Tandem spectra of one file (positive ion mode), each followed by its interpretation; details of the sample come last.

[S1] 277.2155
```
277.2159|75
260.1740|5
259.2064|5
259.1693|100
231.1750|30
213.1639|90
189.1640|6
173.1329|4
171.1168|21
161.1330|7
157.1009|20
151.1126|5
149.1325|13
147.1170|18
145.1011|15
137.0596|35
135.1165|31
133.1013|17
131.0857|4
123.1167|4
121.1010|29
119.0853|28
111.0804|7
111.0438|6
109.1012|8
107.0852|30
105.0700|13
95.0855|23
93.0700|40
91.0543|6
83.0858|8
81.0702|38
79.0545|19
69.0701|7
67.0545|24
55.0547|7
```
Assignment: The ion is C18H29O2+. Confidence 1.00. Eluted at 301 s.
Fragment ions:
  277.2159 C18H29O2+ precursor
  259.2064 C18H27O+
  231.1750 C16H23O+
  213.1639 C16H21+
  189.1640 C14H21+
  173.1329 C13H17+
  161.1330 C12H17+
  151.1126 C10H15O+
  149.1325 C11H17+
  147.1170 C11H15+
  145.1011 C11H13+
  137.0596 C8H9O2+
  135.1165 C10H15+
  133.1013 C10H13+
  131.0857 C10H11+
  123.1167 C9H15+
  121.1010 C9H13+
  119.0853 C9H11+
  111.0804 C7H11O+
  111.0438 C6H7O2+
  109.1012 C8H13+
  107.0852 C8H11+
  105.0700 C8H9+
  95.0855 C7H11+
  93.0700 C7H9+
  91.0543 C7H7+
  83.0858 C6H11+
  81.0702 C6H9+
  79.0545 C6H7+
  69.0701 C5H9+
  67.0545 C5H7+
  55.0547 C4H7+

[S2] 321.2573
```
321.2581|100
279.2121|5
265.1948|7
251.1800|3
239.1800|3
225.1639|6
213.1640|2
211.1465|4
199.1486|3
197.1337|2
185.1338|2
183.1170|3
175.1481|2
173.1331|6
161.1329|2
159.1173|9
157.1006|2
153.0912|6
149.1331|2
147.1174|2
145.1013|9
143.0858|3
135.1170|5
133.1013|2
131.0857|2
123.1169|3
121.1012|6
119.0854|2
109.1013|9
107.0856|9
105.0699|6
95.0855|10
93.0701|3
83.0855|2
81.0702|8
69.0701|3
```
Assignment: Tentative composition C24H33+. This scan alone may not settle the call. Confidence 0.84. Eluted at 312 s.
Fragment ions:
  321.2581 C24H33+ precursor
  265.1948 C20H25+
  251.1800 C19H23+
  239.1800 C18H23+
  225.1639 C17H21+
  213.1640 C16H21+
  199.1486 C15H19+
  183.1170 C14H15+
  175.1481 C13H19+
  173.1331 C13H17+
  161.1329 C12H17+
  159.1173 C12H15+
  157.1006 C12H13+
  149.1331 C11H17+
  147.1174 C11H15+
  145.1013 C11H13+
  143.0858 C11H11+
  135.1170 C10H15+
  133.1013 C10H13+
  131.0857 C10H11+
  123.1169 C9H15+
  121.1012 C9H13+
  119.0854 C9H11+
  109.1013 C8H13+
  107.0856 C8H11+
  105.0699 C8H9+
  95.0855 C7H11+
  93.0701 C7H9+
  83.0855 C6H11+
  81.0702 C6H9+
  69.0701 C5H9+
Candidates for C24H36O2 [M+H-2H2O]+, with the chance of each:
  CC12CCC(O)CC1=CC(O)C1C2CCC2(C)C(C3=CCCC3)CCC12: 0.26
  CC#CC(C)(O)C1CCC2C3CC=C4CC(O)CCC4(C)C3CCC21C: 0.05
  CC12CCC(C3=CCCC3)CC1=CC(O)C1C2CCC2(C)C(O)CCC12: 0.05
  C=CCC1(O)CC2C3CC=C4CC(O)CCC4(C)C3CCC2(C)C1=CC: 0.03
  something else: 0.61

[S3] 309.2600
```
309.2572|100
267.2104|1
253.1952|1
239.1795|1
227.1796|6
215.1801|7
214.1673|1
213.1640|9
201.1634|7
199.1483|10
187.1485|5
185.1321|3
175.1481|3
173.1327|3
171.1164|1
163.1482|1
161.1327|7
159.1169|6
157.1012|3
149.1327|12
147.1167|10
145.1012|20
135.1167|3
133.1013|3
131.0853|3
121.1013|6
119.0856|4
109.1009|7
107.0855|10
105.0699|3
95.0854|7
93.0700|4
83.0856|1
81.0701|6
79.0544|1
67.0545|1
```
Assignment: Tentative composition C23H33+. Confidence 0.71. Eluted at 312 s.
Fragment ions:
  309.2572 C23H33+ precursor
  267.2104 C20H27+
  253.1952 C19H25+
  239.1795 C18H23+
  227.1796 C17H23+
  215.1801 C16H23+
  213.1640 C16H21+
  201.1634 C15H21+
  199.1483 C15H19+
  187.1485 C14H19+
  185.1321 C14H17+
  175.1481 C13H19+
  173.1327 C13H17+
  171.1164 C13H15+
  163.1482 C12H19+
  161.1327 C12H17+
  159.1169 C12H15+
  157.1012 C12H13+
  149.1327 C11H17+
  147.1167 C11H15+
  145.1012 C11H13+
  135.1167 C10H15+
  133.1013 C10H13+
  131.0853 C10H11+
  121.1013 C9H13+
  119.0856 C9H11+
  109.1009 C8H13+
  107.0855 C8H11+
  105.0699 C8H9+
  95.0854 C7H11+
  93.0700 C7H9+
  83.0856 C6H11+
  81.0701 C6H9+
  79.0544 C6H7+
  67.0545 C5H7+

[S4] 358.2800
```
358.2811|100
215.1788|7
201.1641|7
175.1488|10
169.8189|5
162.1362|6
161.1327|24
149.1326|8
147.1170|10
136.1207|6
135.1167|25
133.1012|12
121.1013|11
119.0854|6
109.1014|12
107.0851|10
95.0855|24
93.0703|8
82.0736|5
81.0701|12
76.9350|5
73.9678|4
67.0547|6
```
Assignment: Small ions: 149.1326 C11H17+, 147.1170 C11H15+, 135.1167 C10H15+, 133.1012 C10H13+, 121.1013 C9H13+, 119.0854 C9H11+, 109.1014 C8H13+, 107.0851 C8H11+, 95.0855 C7H11+, 93.0703 C7H9+, 81.0701 C6H9+, 67.0547 C5H7+. Eluted at 309 s.

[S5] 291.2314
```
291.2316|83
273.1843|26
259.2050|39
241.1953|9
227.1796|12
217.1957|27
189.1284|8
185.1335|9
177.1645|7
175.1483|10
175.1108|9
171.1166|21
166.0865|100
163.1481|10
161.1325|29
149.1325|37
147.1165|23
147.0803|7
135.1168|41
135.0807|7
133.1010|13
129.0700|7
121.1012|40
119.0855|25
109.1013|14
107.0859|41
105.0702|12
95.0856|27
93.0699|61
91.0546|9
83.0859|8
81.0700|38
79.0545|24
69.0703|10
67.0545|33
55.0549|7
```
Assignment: The ion is C19H31O2+. Class: Fatty Acyls. Confidence 1.00. Eluted at 308 s.
Fragment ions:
  291.2316 C19H31O2+ precursor
  259.2050 C18H27O+
  241.1953 C18H25+
  227.1796 C17H23+
  217.1957 C16H25+
  189.1284 C13H17O+
  177.1645 C13H21+
  175.1483 C13H19+
  175.1108 C12H15O+
  163.1481 C12H19+
  161.1325 C12H17+
  149.1325 C11H17+
  147.1165 C11H15+
  147.0803 C10H11O+
  135.1168 C10H15+
  135.0807 C9H11O+
  133.1010 C10H13+
  129.0700 C10H9+
  121.1012 C9H13+
  119.0855 C9H11+
  109.1013 C8H13+
  107.0859 C8H11+
  105.0702 C8H9+
  95.0856 C7H11+
  93.0699 C7H9+
  91.0546 C7H7+
  83.0859 C6H11+
  81.0700 C6H9+
  79.0545 C6H7+
  69.0703 C5H9+
  67.0545 C5H7+
  55.0549 C4H7+

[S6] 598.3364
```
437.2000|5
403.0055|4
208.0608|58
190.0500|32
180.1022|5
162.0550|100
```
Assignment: Tentative formulas, best first: C34H48NO8+ 0.75; C27H53NO11P+ 0.09. Under C34H48NO8+: assigned ions: 208.0608 C10H10NO4+, 190.0500 C10H8NO3+, 180.1022 C10H14NO2+, 162.0550 C9H8NO2+. Eluted at 313 s.

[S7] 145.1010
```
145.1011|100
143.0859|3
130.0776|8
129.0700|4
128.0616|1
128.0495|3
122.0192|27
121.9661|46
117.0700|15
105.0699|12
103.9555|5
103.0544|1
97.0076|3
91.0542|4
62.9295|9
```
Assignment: The ion is C11H13+. This scan alone may not settle the call. Eluted at 302 s.

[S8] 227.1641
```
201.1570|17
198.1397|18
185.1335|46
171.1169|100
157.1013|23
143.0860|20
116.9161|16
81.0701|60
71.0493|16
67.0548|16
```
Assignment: The ion is C13H23O3+. Eluted at 298 s.

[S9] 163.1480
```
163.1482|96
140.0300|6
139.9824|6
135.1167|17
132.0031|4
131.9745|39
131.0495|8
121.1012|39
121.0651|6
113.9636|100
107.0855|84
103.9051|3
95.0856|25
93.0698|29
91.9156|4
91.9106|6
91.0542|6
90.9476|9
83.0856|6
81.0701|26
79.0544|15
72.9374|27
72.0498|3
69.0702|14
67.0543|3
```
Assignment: The ion is C12H19+. Confidence 0.99. Eluted at 299 s.
Fragment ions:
  163.1482 C12H19+ precursor
  135.1167 C10H15+
  121.1012 C9H13+
  107.0855 C8H11+
  95.0856 C7H11+
  93.0698 C7H9+
  91.0542 C7H7+
  83.0856 C6H11+
  81.0701 C6H9+
  79.0544 C6H7+
  69.0702 C5H9+

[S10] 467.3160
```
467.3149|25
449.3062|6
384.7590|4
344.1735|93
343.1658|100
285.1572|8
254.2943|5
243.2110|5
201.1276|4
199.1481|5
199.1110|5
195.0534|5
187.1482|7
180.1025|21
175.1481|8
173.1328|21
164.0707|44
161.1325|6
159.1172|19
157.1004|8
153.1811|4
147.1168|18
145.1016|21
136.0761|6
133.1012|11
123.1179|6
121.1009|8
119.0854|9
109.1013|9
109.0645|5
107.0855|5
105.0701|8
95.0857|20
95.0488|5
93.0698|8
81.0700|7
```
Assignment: Tentative composition C30H43O4+. Some main peaks are unassigned, so the spectrum may be mixed. Eluted at 309 s.

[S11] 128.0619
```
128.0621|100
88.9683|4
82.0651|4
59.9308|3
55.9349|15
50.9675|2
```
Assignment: Reads as inorganic or metal-containing ion. This scan alone may not settle the call. Confidence 0.78. Eluted at 302 s.

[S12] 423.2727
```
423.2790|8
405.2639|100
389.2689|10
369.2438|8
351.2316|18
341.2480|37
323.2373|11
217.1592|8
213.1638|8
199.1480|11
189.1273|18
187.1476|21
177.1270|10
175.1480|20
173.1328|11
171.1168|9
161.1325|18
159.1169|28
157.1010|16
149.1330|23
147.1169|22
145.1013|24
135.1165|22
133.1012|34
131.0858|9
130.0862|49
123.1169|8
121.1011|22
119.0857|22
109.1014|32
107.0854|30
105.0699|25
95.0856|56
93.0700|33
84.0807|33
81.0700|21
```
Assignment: Small ions: 173.1328 C13H17+, 171.1168 C13H15+, 161.1325 C12H17+, 159.1169 C12H15+, 157.1010 C12H13+, 149.1330 C11H17+, 147.1169 C11H15+, 145.1013 C11H13+, 135.1165 C10H15+, 133.1012 C10H13+, 131.0858 C10H11+, 130.0862 C6H12NO2+, 123.1169 C9H15+, 121.1011 C9H13+, 119.0857 C9H11+, 109.1014 C8H13+, 107.0854 C8H11+, 105.0699 C8H9+, 95.0856 C7H11+, 93.0700 C7H9+, 84.0807 C5H10N+, 81.0700 C6H9+. Eluted at 293 s.

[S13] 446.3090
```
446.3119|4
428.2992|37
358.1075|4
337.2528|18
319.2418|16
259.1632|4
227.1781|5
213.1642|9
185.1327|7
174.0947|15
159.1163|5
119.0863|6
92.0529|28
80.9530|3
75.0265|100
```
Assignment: Tentative composition C27H44NO2S+. Confidence 0.51. Eluted at 307 s.
Fragment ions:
  446.3119 C27H44NO2S+ precursor
  428.2992 C27H42NOS+
  337.2528 C24H33O+
  319.2418 C24H31+
  213.1642 C16H21+
  185.1327 C14H17+
  174.0947 C8H16NOS+
  159.1163 C12H15+
  119.0863 C9H11+
  92.0529 C3H10NS+
  75.0265 C3H7S+
Candidates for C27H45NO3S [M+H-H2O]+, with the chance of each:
  CSCCNC(=O)CCC(C)C1CCC2C3C(=O)CC4CC(O)CCC4(C)C3CCC12C (in silico): 0.14
  something else: 0.86

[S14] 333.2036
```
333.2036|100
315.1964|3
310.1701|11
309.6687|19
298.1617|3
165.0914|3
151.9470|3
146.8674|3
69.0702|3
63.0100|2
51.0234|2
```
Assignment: Tentative composition C18H30NaO4+. This scan alone may not settle the call. Eluted at 311 s.

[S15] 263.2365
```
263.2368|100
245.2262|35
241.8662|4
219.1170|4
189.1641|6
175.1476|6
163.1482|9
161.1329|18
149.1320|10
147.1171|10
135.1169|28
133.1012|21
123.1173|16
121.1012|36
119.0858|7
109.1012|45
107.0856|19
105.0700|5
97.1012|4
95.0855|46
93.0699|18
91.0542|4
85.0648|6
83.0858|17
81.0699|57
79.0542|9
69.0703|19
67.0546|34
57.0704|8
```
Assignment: The ion is C18H31O+. Confidence 1.00. Eluted at 310 s.
Fragment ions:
  263.2368 C18H31O+ precursor
  245.2262 C18H29+
  189.1641 C14H21+
  175.1476 C13H19+
  163.1482 C12H19+
  161.1329 C12H17+
  149.1320 C11H17+
  147.1171 C11H15+
  135.1169 C10H15+
  133.1012 C10H13+
  123.1173 C9H15+
  121.1012 C9H13+
  119.0858 C9H11+
  109.1012 C8H13+
  107.0856 C8H11+
  105.0700 C8H9+
  97.1012 C7H13+
  95.0855 C7H11+
  93.0699 C7H9+
  91.0542 C7H7+
  85.0648 C5H9O+
  83.0858 C6H11+
  81.0699 C6H9+
  79.0542 C6H7+
  69.0703 C5H9+
  67.0546 C5H7+
  57.0704 C4H9+

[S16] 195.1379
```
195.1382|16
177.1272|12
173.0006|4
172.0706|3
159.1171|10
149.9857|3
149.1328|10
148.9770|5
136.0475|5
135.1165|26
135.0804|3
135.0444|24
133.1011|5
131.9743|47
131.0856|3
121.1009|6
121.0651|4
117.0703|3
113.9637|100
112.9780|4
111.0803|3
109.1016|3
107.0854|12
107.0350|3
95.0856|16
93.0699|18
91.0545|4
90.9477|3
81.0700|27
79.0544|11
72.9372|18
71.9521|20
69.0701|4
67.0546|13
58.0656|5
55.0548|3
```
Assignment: Ion C12H19O2+, likely [M+H]+ of C12H18O2; structure open. Eluted at 308 s.

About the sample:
Source: Mus musculus
MS platform: Q Exactive
This injection: social defeat: SHC; material: feces; treatment: heat-killed Mycobacterium vaccae immunization (vs vehicle); time: day 48; strain: C57BL/6N; latitude and longitude as deposited: 40.10 N, 107.25 W; method: C18 reverse phase, positive mode, Q Exactive; setting: chronic disruption of rhythms
Data set: ONR Primary - Stool
Tags: GNPS, stool, sleep, metabolomics
Repository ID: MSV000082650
